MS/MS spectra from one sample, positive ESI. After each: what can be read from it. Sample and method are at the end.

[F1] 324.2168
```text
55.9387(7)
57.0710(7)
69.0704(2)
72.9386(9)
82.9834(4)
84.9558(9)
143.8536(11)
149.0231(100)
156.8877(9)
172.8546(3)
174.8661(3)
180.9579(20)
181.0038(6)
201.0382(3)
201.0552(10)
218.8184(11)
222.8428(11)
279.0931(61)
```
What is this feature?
Best ion formula, uncertain: C18H30NO4+. This scan alone may not settle the call. Much of the strong signal is not assigned to this ion. Eluted at 40.7 min.

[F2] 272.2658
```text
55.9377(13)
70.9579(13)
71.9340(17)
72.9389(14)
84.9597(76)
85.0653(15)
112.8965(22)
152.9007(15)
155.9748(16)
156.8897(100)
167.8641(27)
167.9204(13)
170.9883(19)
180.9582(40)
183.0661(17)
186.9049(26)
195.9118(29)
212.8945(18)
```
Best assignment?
No formula scored well. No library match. Eluted at 41.4 min.

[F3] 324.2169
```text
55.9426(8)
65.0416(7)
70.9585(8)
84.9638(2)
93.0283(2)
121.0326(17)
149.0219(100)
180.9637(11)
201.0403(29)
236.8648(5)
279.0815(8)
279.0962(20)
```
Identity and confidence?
Ion formula C18H30NO4+; adduct and structure open. Eluted at 41.0 min.

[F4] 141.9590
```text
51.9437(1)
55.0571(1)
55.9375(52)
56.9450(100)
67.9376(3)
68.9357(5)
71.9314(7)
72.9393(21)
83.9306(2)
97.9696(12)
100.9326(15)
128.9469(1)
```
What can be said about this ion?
Reads as inorganic or metal-containing ion. Confidence 0.80. Eluted at 40.4 min.

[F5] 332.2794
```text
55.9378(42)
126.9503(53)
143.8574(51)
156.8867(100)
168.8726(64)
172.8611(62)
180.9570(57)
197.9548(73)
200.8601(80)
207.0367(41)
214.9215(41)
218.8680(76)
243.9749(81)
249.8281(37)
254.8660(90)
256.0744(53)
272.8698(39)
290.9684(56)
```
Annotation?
Best ion formula, uncertain: C18H38NO4+. Much of the strong signal is not assigned to this ion. Eluted at 41.1 min.

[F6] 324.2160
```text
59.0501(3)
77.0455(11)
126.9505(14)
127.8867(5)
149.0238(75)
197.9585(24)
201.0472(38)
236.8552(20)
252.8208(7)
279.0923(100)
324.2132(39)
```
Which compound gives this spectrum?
Likely formula C18H26O4 ([M+NH4]+, ion C18H30NO4+). Much of the strong signal is not assigned to this ion. Eluted at 40.5 min.

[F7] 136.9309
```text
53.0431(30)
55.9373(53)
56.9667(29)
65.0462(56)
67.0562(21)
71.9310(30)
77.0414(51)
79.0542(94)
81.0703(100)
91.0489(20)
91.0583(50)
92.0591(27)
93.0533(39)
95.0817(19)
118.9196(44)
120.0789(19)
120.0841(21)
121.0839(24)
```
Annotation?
Neutral losses: H2O to 118.9196. No formula scored well. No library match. Eluted at 40.6 min.

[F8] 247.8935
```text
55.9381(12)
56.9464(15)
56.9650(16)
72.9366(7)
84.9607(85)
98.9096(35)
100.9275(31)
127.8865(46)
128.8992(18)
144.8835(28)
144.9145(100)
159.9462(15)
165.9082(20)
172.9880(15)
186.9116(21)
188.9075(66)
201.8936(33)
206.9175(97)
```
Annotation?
Reads as inorganic or metal-containing ion. Confidence 0.80. Eluted at 40.4 min.

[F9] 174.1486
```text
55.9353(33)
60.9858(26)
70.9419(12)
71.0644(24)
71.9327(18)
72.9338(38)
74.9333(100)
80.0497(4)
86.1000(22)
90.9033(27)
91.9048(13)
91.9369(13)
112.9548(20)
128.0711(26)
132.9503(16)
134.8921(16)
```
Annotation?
Best ion formula, uncertain: C9H20NO2+. Much of the strong signal is not assigned to this ion. Eluted at 40.7 min.

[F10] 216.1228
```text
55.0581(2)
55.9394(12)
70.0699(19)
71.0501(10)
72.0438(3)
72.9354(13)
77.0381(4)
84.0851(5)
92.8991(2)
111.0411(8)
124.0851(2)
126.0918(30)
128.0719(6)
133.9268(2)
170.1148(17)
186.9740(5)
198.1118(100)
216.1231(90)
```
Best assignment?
Best ion formula, uncertain: C10H18NO4+. This scan alone may not settle the call. Confidence 0.85. Eluted at 40.4 min.
Peaks:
  71.0501: C4H7O+
  77.0381: C6H5+
  126.0918: C7H12NO+
  198.1118: C10H16NO3+
  216.1231: C10H18NO4+ (precursor)

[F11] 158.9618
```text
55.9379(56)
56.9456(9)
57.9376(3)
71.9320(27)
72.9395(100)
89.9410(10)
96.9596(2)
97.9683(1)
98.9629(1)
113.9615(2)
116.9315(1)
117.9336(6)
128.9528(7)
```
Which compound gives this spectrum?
Reads as inorganic or metal-containing ion. Confidence 0.80. Eluted at 40.4 min.

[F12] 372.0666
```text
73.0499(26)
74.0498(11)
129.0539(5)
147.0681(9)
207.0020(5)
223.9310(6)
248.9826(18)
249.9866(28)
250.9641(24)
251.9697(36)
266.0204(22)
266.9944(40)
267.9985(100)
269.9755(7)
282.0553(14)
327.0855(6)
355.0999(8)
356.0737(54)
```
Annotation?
Tentative formulas, best first: C15H19NO6PS+ (score 0.18, explains 78%). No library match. Eluted at 40.6 min.

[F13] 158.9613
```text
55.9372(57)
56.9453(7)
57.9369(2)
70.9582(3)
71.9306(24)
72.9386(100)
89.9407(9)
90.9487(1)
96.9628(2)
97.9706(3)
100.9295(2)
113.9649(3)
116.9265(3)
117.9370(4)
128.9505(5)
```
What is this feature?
Reads as inorganic or metal-containing ion. Confidence 0.80. Eluted at 40.4 min.

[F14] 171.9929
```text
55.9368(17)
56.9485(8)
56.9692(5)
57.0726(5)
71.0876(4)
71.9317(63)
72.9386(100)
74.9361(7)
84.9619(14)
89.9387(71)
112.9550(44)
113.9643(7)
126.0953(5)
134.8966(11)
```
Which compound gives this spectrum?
Reads as inorganic or metal-containing ion. Confidence 0.80. Eluted at 40.4 min.

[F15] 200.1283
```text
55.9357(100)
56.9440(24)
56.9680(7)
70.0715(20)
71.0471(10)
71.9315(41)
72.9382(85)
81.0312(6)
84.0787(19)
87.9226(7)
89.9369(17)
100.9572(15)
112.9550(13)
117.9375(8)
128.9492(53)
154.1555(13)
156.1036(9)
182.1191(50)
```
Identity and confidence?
Best ion formula, uncertain: C10H18NO3+. This ion alone may not settle the call. Much of the strong signal is not assigned to this ion. Eluted at 40.4 min.

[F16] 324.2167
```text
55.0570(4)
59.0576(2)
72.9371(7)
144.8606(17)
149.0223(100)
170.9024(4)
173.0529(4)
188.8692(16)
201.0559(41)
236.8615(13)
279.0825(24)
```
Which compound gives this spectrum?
Best ion formula, uncertain: C18H30NO4+. Much of the strong signal is not assigned to this ion. Eluted at 40.6 min.

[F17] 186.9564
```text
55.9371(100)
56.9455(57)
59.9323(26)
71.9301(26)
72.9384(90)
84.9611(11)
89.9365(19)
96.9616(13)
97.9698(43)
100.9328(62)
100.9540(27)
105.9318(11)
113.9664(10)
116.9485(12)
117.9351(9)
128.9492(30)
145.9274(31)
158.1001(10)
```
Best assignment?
Reads as inorganic or metal-containing ion. Confidence 0.80. Eluted at 40.4 min.

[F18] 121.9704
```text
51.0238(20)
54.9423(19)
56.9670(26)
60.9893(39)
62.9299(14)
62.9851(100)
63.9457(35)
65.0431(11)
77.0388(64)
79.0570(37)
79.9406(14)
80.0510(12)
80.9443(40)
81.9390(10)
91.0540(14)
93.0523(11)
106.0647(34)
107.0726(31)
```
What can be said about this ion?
No formula scored well. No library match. Eluted at 40.8 min.

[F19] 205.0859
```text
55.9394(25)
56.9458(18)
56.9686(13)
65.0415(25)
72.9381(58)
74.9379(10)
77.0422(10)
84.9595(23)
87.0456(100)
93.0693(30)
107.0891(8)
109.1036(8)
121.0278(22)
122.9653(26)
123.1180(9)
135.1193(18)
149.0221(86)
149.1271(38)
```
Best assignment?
Likely formula C12H12O3 ([M+H]+, ion C12H13O3+). Much of the strong signal is not assigned to this ion. Eluted at 40.4 min.

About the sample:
Source given for the study: vinegar
MS platform: Agilent 5977B,  TripleTOF5600
Material: commercial vinegar
Dataset: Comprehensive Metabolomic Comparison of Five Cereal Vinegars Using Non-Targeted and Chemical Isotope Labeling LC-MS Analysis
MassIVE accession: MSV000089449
